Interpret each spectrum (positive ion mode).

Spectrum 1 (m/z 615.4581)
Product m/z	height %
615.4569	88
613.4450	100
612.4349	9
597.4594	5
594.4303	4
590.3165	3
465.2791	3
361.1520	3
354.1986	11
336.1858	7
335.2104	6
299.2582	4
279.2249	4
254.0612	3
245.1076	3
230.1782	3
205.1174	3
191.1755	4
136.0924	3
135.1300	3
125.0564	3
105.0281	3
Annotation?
Best ion formula, uncertain: C36H64NaO6+. Eluted at 422 s.

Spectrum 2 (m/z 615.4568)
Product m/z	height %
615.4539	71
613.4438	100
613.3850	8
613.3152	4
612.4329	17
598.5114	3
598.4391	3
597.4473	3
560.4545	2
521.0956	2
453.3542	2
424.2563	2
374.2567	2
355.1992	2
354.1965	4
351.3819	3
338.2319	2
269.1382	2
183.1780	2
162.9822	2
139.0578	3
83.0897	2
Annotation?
Best ion formula, uncertain: C36H64NaO6+. This scan alone may not settle the call. Eluted at 423 s.

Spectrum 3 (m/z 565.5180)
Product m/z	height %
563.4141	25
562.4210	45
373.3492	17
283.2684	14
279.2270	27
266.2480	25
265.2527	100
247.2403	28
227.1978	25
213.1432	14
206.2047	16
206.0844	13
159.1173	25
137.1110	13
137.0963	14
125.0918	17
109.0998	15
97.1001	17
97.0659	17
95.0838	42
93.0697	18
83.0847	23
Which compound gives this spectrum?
Ion formula C36H69O4+; adduct and structure open. Eluted at 423 s.

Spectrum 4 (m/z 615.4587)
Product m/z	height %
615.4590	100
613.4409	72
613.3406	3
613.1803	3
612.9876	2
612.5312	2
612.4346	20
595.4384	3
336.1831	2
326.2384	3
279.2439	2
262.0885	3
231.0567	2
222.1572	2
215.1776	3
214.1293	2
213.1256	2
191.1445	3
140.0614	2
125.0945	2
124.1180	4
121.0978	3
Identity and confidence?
Best ion formula, uncertain: C36H64NaO6+. Eluted at 427 s.

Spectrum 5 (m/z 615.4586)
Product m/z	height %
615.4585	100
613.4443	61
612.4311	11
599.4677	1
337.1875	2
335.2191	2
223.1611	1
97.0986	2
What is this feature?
Best ion formula, uncertain: C36H64NaO6+. Eluted at 427 s.

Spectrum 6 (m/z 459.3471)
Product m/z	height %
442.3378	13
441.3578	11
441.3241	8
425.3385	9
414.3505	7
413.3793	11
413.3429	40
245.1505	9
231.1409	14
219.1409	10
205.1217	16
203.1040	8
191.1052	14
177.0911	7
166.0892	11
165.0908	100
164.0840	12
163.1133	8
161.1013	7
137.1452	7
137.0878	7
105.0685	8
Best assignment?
C29H47O4+; most likely C29H46O4 as [M+H]+. No structure assigned. This scan alone may not settle the call. Eluted at 427 s.

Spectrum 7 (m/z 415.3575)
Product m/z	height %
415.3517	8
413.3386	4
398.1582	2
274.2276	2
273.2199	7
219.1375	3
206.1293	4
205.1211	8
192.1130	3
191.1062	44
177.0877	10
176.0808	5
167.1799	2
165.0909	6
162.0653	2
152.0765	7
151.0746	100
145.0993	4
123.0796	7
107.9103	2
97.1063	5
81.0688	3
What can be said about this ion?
Best ion formula, uncertain: C28H47O2+. Likely class: Prenol lipids. Eluted at 429 s.
Ranked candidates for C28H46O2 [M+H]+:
  CC(C)=CCCC(C)CCCC(C)CCCC1(C)CCc2cc(O)c(C)c(C)c2O1, p=28%
  CC(C)=CCCC(C)CCCC(C)CCCC1(C)CCc2c(C)c(O)cc(C)c2O1, p=13%
  something else, p=59%

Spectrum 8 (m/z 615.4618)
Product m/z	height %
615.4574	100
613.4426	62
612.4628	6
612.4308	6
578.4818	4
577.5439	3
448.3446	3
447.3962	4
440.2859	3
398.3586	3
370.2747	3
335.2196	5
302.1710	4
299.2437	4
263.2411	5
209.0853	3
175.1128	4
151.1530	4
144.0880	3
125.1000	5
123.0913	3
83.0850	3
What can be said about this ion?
Best ion formula, uncertain: C36H64NaO6+. This scan alone may not settle the call. Eluted at 429 s.

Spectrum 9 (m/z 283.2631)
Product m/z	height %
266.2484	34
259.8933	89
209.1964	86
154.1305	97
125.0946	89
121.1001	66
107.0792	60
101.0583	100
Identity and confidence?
C18H35O2+; most likely C18H34O2 as [M+H]+. No structure assigned. Some main peaks are unassigned, so the spectrum may be mixed. Eluted at 430 s.

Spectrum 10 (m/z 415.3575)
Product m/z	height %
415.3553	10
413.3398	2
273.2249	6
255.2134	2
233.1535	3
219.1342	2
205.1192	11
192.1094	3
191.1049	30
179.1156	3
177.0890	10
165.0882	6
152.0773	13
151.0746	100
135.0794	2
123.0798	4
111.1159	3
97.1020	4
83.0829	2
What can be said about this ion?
Best ion formula, uncertain: C28H47O2+. Likely class: Prenol lipids. Eluted at 431 s.
Ranked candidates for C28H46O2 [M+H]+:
  CC(C)=CCCC(C)CCCC(C)CCCC1(C)CCc2cc(O)c(C)c(C)c2O1, p=28%
  CC(C)=CCCC(C)CCCC(C)CCCC1(C)CCc2c(C)c(O)cc(C)c2O1, p=13%
  something else, p=59%

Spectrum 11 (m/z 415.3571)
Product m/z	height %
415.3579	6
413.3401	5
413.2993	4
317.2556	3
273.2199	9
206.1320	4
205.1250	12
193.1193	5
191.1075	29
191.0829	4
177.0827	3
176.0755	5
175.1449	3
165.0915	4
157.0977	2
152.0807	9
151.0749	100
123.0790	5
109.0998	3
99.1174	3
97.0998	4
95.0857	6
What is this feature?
Best ion formula, uncertain: C28H47O2+. This scan alone may not settle the call. Eluted at 431 s.
Ranked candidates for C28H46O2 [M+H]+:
  dehydro-gamma-tocopherol, Cc1c(O)cc2c(c1C)OC(C)(CCCC(C)CCCC(C)CCCC(C)C)C=C2, p=10%
  CC(=CCCC1(C)CCc2cc(O)c(C)c(C)c2O1)CCCC(C)CCCC(C)C, p=6%
  CC(C)=CCCC(C)CCCC(C)CCCC1(C)CCc2cc(O)c(C)c(C)c2O1, p=6%
  CC(=CCCC(C)CCCC1(C)CCc2c(C)c(O)cc(C)c2O1)CCCC(C)C, p=4%
  CC(=CCCC(C)CCCC1(C)CCc2cc(O)c(C)c(C)c2O1)CCCC(C)C, p=4%
  something else, p=70%

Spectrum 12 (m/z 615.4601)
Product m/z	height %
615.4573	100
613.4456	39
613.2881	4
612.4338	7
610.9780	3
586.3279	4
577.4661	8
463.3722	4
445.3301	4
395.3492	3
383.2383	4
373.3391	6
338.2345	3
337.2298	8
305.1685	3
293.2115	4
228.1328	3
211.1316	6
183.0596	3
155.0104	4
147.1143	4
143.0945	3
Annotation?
Best ion formula, uncertain: C36H64NaO6+. This scan alone may not settle the call. Eluted at 436 s.

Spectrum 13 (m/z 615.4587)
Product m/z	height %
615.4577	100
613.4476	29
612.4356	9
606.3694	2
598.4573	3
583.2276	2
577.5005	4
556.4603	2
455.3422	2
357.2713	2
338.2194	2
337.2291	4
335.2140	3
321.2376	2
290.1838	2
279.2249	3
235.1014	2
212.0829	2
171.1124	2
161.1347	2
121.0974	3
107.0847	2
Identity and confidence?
Best ion formula, uncertain: C36H64NaO6+. Eluted at 436 s.

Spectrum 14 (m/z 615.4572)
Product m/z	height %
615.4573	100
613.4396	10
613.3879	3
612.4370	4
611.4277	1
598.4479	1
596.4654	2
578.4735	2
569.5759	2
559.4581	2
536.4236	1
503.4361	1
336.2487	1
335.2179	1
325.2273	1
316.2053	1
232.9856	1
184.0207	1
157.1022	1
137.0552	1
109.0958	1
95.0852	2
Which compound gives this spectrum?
Best ion formula, uncertain: C36H64NaO6+. This scan alone may not settle the call. Eluted at 437 s.

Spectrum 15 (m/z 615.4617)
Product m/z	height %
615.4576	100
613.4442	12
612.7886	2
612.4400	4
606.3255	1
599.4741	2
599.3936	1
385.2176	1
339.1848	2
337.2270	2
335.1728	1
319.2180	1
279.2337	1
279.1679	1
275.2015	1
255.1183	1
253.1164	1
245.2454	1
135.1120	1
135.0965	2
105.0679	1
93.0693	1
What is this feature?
Best ion formula, uncertain: C36H64NaO6+. This scan alone may not settle the call. Eluted at 437 s.

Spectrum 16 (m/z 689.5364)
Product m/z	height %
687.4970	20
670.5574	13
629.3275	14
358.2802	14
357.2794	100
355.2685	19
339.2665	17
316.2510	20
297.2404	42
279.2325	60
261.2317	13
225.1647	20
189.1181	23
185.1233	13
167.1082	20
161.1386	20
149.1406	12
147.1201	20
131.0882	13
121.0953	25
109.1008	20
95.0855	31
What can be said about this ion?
Low-mass fragments fit 161.1386 C6H17N4O+, 109.1008 C8H13+, 95.0855 C7H11+. Eluted at 439 s.

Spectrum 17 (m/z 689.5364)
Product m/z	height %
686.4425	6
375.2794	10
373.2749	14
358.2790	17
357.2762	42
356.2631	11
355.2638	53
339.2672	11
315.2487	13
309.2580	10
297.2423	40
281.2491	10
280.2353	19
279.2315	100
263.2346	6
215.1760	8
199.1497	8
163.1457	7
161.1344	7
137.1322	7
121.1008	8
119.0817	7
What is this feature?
Low-mass fragments fit 137.1322 C10H17+, 121.1008 C9H13+. Eluted at 441 s.

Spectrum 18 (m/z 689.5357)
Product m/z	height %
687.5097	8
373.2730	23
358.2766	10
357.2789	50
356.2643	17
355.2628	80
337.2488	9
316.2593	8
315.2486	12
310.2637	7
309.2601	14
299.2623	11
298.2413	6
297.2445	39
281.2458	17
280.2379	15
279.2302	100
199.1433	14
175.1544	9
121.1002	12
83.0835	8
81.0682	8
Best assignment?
Low-mass fragments fit 121.1002 C9H13+. Eluted at 441 s.

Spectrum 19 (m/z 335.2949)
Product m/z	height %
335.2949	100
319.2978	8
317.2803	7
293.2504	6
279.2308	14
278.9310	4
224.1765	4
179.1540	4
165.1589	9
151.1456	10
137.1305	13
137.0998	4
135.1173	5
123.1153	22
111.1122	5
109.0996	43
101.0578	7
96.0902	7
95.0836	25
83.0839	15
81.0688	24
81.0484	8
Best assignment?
Mass differences fit C4H8 to 279.2308. Ion formula C22H39O2+; adduct and structure open. This scan alone may not settle the call. Eluted at 443 s.

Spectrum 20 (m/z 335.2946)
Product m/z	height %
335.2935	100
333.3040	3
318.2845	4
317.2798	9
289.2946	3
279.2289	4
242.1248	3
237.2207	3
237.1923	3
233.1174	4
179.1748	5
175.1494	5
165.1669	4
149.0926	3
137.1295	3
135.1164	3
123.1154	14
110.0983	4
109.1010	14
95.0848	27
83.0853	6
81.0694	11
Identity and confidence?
Tentatively the lipid FA 22:3 (C22H38O2, [M+H]+). Eluted at 444 s.

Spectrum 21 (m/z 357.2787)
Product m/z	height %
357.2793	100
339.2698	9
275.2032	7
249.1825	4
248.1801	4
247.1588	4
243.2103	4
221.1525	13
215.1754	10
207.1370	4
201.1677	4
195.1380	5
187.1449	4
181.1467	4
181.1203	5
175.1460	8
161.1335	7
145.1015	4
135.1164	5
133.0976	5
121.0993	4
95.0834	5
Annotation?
Ion formula C24H37O2+; adduct and structure open. Eluted at 446 s.

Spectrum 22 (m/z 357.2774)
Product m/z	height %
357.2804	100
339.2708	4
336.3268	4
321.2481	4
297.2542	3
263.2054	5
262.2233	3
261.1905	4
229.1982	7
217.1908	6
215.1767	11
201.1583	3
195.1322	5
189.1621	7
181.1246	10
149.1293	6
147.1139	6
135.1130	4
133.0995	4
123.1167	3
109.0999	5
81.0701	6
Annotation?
Mass differences fit C2H4O2 to 297.2542. Low-mass fragments fit 123.1167 C9H15+, 109.0999 C8H13+, 81.0701 C6H9+. Eluted at 447 s.

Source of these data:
Organism: Homo sapiens
MS platform: maXis
Run details: clinical group: healthy; method: reverse phase C18, ESI positive, maXis II; extract: methanol-water (1:1); material: feces
Title: twin study
Keywords: fecal, NAFLD, twins
Repository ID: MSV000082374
